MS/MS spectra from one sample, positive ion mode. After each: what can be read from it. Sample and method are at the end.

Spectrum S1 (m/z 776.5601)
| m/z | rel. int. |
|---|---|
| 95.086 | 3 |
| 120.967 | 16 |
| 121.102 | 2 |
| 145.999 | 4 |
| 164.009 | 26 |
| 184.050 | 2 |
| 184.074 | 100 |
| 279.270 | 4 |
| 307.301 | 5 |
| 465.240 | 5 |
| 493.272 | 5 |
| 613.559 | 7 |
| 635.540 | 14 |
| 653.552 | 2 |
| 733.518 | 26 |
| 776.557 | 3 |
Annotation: Ion formula probably C43H80NNaO7P+. (p = 0.54). Elutes at 22.7 min.
Fragment ions: 776.557 C43H80NNaO7P+ precursor; 733.518 C41H75NaO7P+ loss of C2H5N; 635.540 C41H72NaO3+; 493.272 C25H43NaO6P+; 465.240 C23H39NaO6P+; 307.301 C21H39O+; 279.270 C19H35O+; 164.009 C2H8NNaO4P+

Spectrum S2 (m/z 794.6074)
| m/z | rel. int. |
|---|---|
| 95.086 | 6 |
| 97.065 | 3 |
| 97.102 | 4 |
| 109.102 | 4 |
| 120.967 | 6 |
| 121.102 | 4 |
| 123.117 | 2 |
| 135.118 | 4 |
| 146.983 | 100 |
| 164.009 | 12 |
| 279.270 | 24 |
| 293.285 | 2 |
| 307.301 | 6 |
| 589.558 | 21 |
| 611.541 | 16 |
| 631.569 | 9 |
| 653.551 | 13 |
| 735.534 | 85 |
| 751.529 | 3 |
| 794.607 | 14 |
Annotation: Tentatively the lipid PC O-36:2 (C44H86NO7P, [M+Na]+). (p = 0.64). Elutes at 22.8 min.
Fragment ions: 794.607 C44H86NNaO7P+ precursor; 735.534 C41H77NaO7P+ loss of C3H9N; 307.301 C21H39O+; 279.270 C19H35O+; 164.009 C2H8NNaO4P+; 146.983 C2H5NaO4P+; 121.102 C9H13+; 109.102 C8H13+; 95.086 C7H11+

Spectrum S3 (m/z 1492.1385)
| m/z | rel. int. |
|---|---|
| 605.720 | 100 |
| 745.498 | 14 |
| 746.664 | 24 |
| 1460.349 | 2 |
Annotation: Ion formula probably C82H161N2O16P2+. This ion alone may not settle the call. Much of the strong signal is not assigned to this ion. Elutes at 22.5 min.

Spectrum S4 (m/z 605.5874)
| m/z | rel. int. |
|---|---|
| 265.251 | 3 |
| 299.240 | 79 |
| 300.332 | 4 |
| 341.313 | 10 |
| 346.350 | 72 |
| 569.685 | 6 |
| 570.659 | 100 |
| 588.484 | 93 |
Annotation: Likely inorganic or metal-containing ion. This scan alone may not settle the call. (p = 0.78). Elutes at 22.8 min.

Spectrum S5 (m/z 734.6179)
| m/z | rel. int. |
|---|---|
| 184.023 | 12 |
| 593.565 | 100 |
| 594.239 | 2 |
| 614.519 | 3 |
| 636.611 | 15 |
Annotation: No annotation. Elutes at 22.7 min.

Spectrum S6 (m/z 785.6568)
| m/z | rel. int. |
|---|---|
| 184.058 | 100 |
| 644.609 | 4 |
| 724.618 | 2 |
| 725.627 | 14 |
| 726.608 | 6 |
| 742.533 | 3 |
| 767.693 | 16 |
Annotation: The ion is C45H90N2O6P+. This scan alone may not settle the call. Much of the strong signal is not assigned to this ion. Elutes at 22.5 min.

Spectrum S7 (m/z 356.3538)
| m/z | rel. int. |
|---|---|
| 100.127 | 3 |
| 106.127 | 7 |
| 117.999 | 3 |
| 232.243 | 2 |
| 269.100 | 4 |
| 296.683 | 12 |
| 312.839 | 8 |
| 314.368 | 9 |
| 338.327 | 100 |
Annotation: Ion formula probably C22H46NO2+. Much of the strong signal is not assigned to this ion. Elutes at 22.8 min.

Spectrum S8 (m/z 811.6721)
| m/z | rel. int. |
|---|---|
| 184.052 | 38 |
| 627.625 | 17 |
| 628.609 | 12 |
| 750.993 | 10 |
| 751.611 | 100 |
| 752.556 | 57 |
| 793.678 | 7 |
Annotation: Ion formula probably C47H92N2O6P+. This scan alone may not settle the call. Elutes at 22.4 min.

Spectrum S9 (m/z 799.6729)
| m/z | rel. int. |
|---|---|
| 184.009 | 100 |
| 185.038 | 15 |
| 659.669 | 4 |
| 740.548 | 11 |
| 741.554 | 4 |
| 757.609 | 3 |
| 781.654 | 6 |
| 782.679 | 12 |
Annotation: Likely the lipid SM 41:2;O2 (C46H91N2O6P, [M+H]+). This scan alone may not settle the call. (p = 0.83). Elutes at 22.9 min.
Fragment ions: 185.038 C8H10O3P+

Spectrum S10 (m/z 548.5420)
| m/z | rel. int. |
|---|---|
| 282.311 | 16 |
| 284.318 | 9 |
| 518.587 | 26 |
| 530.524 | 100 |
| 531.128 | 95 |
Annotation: The ion is C36H70NO2+. This scan alone may not settle the call. Much of the strong signal is not assigned to this ion. Elutes at 22.6 min.

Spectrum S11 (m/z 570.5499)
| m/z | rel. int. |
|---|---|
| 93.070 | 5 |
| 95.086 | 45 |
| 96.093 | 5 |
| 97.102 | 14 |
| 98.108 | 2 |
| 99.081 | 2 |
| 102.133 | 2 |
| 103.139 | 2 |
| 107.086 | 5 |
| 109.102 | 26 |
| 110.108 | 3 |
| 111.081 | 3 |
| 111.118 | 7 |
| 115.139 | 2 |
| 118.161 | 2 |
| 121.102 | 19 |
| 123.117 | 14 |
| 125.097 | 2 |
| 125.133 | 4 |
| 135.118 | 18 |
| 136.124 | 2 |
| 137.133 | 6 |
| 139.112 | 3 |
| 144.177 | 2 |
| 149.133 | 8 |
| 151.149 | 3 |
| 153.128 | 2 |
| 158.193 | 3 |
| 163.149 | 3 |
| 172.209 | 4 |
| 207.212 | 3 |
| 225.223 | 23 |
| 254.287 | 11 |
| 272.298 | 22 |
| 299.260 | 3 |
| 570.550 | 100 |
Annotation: Ion formula probably C35H72NO4+. This scan alone may not settle the call. (p = 0.51). Elutes at 22.8 min.
Fragment ions: 570.550 C35H72NO4+ precursor; 299.260 C18H35O3+; 225.223 C15H29O+; 207.212 C15H27+; 163.149 C12H19+; 153.128 C10H17O+; 151.149 C11H19+; 149.133 C11H17+; 139.112 C9H15O+; 137.133 C10H17+; 135.118 C10H15+; 125.133 C9H17+; 125.097 C8H13O+; 123.117 C9H15+; 121.102 C9H13+; 111.118 C8H15+; 111.081 C7H11O+; 109.102 C8H13+; 107.086 C8H11+; 99.081 C6H11O+; 97.102 C7H13+; 95.086 C7H11+; 93.070 C7H9+

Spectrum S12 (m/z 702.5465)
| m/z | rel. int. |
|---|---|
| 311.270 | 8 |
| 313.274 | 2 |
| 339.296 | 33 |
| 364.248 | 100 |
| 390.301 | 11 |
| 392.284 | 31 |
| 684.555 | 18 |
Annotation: Ion formula probably C39H77NO7P+. This scan alone may not settle the call. Elutes at 22.1 min.

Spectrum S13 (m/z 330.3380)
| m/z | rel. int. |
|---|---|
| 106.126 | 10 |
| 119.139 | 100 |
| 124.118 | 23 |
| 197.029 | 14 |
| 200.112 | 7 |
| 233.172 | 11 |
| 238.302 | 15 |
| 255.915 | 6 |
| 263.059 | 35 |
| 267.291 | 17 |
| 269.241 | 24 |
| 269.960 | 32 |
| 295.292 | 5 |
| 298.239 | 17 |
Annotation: Ion formula probably C20H44NO2+. Much of the strong signal is not assigned to this ion. Elutes at 22.7 min.

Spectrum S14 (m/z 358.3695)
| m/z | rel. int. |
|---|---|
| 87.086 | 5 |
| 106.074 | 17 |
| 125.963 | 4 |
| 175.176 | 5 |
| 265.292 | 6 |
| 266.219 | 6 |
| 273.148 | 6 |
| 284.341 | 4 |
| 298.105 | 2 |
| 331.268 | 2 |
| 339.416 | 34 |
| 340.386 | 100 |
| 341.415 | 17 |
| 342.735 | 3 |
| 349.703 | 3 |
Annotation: The ion is C22H48NO2+. Elutes at 22.7 min.

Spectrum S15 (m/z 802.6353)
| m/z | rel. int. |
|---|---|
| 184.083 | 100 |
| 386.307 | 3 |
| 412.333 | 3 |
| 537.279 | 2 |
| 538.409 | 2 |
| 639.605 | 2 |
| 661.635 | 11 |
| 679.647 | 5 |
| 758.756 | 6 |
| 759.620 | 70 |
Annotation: Ion formula probably C45H89NO8P+. This scan alone may not settle the call. Elutes at 22.7 min.

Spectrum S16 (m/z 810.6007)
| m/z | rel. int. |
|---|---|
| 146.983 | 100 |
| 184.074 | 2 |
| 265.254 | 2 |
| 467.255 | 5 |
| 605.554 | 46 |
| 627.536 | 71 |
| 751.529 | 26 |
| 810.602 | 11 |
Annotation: Ion formula probably C44H86NNaO8P+. This scan alone may not settle the call. (p = 0.84). Elutes at 22.3 min.
Fragment ions: 810.602 C44H86NNaO8P+ precursor; 751.529 C41H77NaO8P+ loss of C3H9N; 605.554 C39H73O4+; 467.255 C23H41NaO6P+; 146.983 C2H5NaO4P+

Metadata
Species: Homo sapiens
Acquired on: LTQ Orbitrap Velos
Strain: HEK293T
Material: cells
Time: 48 h
Treatment: viral protein NSP6 plasmid
Study: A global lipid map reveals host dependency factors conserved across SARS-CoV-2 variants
